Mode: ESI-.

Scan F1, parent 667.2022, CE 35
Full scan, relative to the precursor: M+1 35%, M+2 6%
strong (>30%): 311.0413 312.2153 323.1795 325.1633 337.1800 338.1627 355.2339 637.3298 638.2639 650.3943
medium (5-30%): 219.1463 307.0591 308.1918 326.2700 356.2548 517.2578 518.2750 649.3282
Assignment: Ion formula probably C34H35O14-. This scan alone may not settle the call. Some main peaks are unassigned, so the spectrum may be mixed. Retention time: 54.4 min.

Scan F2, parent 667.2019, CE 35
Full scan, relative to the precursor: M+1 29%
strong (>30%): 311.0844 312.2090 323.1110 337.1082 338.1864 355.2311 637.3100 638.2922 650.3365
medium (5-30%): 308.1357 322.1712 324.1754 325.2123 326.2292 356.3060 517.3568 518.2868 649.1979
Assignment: Ion formula probably C34H35O14-. This scan alone may not settle the call. Retention time: 54.5 min.

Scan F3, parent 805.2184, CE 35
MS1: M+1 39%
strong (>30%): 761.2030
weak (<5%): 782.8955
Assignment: Ion formula probably C37H41O20-. This scan alone may not settle the call. Some main peaks are unassigned, so the spectrum may be mixed. Retention time: 54.5 min.

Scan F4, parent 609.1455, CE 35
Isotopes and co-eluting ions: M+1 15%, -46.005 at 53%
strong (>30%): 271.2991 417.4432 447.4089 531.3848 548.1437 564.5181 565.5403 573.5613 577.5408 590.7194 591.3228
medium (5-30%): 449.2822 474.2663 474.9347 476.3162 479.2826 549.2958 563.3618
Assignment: Ion formula probably C27H29O16-. Some main peaks are unassigned, so the spectrum may be mixed. Retention time: 54.8 min.

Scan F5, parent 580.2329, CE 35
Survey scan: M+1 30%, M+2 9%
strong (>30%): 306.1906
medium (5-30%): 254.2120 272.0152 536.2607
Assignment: Formula candidates: C27H38N3O9S-, score 0.12. Retention time: 54.8 min.

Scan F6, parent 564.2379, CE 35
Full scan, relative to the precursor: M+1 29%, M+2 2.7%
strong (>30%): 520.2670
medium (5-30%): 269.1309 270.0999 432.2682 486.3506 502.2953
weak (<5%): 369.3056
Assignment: Formula candidates: C27H38N3O8S-, score 0.36. Retention time: 54.8 min.

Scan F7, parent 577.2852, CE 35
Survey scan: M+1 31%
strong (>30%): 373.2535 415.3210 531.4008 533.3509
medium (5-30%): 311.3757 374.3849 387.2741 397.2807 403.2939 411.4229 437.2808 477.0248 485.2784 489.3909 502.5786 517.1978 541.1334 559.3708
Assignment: Ion formula probably C27H45O13-. This scan alone may not settle the call. Some main peaks are unassigned, so the spectrum may be mixed. Retention time: 55.2 min.

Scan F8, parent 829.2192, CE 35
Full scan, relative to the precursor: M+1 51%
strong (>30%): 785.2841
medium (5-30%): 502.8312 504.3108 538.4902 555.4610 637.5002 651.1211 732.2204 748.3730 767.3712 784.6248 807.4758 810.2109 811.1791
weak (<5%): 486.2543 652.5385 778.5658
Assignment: Ion formula probably C39H41O20-. Some main peaks are unassigned, so the spectrum may be mixed. Retention time: 55.3 min.

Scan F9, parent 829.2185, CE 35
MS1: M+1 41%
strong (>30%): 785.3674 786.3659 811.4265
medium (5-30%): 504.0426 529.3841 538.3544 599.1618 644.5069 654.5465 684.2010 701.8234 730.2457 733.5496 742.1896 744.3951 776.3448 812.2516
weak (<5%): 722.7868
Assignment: Ion formula probably C39H41O20-. Some main peaks are unassigned, so the spectrum may be mixed. Retention time: 55.4 min.

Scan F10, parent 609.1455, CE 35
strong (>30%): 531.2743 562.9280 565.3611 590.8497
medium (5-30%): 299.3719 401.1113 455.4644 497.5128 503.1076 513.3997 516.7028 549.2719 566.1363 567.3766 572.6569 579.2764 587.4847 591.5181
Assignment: Composition C27H29O16-; not identified further. Some main peaks are unassigned, so the spectrum may be mixed. The spectrum may be mixed. Retention time: 55.4 min.

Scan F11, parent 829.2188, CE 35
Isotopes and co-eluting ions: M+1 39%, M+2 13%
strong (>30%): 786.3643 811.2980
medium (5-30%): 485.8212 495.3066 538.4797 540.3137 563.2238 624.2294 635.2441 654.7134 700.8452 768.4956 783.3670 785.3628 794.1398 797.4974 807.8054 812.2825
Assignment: Ion formula probably C39H41O20-. Some main peaks are unassigned, so the spectrum may be mixed. Retention time: 55.4 min.

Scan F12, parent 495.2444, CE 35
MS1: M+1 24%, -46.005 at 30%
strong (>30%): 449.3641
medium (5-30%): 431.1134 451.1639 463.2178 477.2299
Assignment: Ion formula probably C22H39O12-. Some main peaks are unassigned, so the spectrum may be mixed. Retention time: 55.5 min.

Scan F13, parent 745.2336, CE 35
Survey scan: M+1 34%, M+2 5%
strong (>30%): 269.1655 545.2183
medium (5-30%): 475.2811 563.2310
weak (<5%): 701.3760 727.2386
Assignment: Formula candidates: C30H42N4O16P-, score 0.11. Retention time: 55.7 min.

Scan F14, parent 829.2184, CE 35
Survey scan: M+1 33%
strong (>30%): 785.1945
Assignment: Ion formula probably C39H41O20-. This scan alone may not settle the call. Retention time: 55.9 min.
Annotated peaks: 785.1945 C37H37O19-

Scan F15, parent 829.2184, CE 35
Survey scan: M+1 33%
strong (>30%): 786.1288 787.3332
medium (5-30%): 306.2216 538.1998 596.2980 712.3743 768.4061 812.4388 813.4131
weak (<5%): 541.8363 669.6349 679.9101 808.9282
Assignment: Ion formula probably C39H41O20-. This scan alone may not settle the call. Some main peaks are unassigned, so the spectrum may be mixed. Retention time: 55.9 min.

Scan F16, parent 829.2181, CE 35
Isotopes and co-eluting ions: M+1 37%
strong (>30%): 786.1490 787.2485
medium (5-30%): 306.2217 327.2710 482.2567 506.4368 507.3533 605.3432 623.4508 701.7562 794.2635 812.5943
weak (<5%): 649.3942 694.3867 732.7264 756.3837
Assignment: Ion formula probably C39H41O20-. This scan alone may not settle the call. Some main peaks are unassigned, so the spectrum may be mixed. Retention time: 55.9 min.

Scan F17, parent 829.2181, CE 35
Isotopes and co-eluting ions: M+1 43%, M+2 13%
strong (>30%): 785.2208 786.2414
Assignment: Ion formula probably C39H41O20-. This scan alone may not settle the call. Retention time: 55.9 min.

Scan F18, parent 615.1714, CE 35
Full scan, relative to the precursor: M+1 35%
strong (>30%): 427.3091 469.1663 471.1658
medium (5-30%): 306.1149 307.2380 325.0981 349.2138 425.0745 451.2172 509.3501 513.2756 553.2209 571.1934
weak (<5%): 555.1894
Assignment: Ion C30H31O14-, likely [M-H]- of C30H32O14; structure open. This scan alone may not settle the call. Retention time: 56.0 min.
Ranked candidates for C30H32O14 [M-H]-: 10% CC(O)(CC(=O)O)CC(=O)OCC1OC(OC(=O)C=Cc2ccc(O)cc2)C(OC(=O)C=Cc2ccc(O)cc2)C(O)C1O (in silico); 90% something else
Annotated peaks: 471.1658 C25H27O9-; 469.1663 C29H25O6-; 425.0745 C18H17O12-

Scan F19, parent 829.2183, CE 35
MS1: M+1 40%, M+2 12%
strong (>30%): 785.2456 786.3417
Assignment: Ion formula probably C39H41O20-. This scan alone may not settle the call. Some main peaks are unassigned, so the spectrum may be mixed. Retention time: 56.0 min.

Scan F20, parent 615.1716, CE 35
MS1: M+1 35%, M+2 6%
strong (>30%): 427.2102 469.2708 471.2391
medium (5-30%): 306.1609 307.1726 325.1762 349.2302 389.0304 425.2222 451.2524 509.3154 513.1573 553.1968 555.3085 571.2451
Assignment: Composition C30H31O14-; not identified further. This scan alone may not settle the call. Some main peaks are unassigned, so the spectrum may be mixed. Retention time: 56.0 min.

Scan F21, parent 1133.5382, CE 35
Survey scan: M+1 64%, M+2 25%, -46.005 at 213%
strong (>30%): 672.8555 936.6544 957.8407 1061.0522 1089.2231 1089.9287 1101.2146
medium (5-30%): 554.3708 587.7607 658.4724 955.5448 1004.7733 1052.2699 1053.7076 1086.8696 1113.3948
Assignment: Ion formula probably C54H85O25-. Some main peaks are unassigned, so the spectrum may be mixed. Retention time: 56.0 min.

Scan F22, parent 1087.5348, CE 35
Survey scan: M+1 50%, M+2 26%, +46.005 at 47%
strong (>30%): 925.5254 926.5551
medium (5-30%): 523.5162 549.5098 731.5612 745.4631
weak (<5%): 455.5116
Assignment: Ion formula probably C53H83O23-. Another ion of the same compound would help confirm this. Retention time: 56.0 min.

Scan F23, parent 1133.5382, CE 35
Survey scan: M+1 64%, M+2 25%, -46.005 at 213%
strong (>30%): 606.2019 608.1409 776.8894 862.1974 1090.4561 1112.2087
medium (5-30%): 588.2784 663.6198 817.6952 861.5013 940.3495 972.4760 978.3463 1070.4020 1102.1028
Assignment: Ion formula probably C54H85O25-. This scan alone may not settle the call. Some main peaks are unassigned, so the spectrum may be mixed. Retention time: 56.1 min.

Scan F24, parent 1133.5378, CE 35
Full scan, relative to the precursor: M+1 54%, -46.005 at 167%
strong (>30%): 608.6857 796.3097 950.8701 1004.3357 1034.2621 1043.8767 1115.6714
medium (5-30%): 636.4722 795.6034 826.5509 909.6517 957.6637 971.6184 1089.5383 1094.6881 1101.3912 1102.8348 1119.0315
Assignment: Ion formula probably C54H85O25-. Some main peaks are unassigned, so the spectrum may be mixed. Retention time: 56.1 min.

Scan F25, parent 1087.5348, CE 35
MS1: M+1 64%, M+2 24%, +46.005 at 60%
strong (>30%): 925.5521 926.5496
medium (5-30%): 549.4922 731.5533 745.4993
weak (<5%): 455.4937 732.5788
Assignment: Ion formula probably C53H83O23-. Another ion of the same compound would help confirm this. Retention time: 56.1 min.
Annotated peaks: 925.5521 C49H81O16-

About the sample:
Listed for the study as a whole: Petroselinum crispum, blank sample
Instrument: LTQ-FT (Thermo Fisher Scientific)
Run details: tissue: root; treatment: cultivation shelf grown; cultivar: Paramount; organism: Petroselinum crispum
Dataset: LC-MS analysis of parsley
